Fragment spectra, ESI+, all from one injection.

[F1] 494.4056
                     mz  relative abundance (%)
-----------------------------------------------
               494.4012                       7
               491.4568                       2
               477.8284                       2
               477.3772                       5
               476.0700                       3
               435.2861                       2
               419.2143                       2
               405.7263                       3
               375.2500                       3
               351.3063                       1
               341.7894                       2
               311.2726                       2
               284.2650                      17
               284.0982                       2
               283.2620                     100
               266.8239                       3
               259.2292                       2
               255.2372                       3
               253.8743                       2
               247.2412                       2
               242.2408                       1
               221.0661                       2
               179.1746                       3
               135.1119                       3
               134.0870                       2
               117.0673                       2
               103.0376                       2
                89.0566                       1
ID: The ion is C26H56NO7+. This scan alone may not settle the call. Some main peaks are unassigned, so the spectrum may be mixed. RT 7.6 min.

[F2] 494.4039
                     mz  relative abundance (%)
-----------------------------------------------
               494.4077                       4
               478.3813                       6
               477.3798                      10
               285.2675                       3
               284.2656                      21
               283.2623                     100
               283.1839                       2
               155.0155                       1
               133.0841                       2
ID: The ion is C26H56NO7+. Some main peaks are unassigned, so the spectrum may be mixed. RT 7.6 min.

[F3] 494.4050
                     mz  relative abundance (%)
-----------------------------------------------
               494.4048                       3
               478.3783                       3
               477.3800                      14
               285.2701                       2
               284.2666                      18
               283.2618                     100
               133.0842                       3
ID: The ion is C26H56NO7+. Some main peaks are unassigned, so the spectrum may be mixed. RT 7.6 min.

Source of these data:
Species: Homo sapiens
Instrument: maXis
Preparation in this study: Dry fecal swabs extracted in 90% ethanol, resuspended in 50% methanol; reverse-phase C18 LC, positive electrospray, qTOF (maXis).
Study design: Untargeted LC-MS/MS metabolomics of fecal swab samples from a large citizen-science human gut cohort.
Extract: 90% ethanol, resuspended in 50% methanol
Material: feces
Dataset: AmericanGut3K dataset
MassIVE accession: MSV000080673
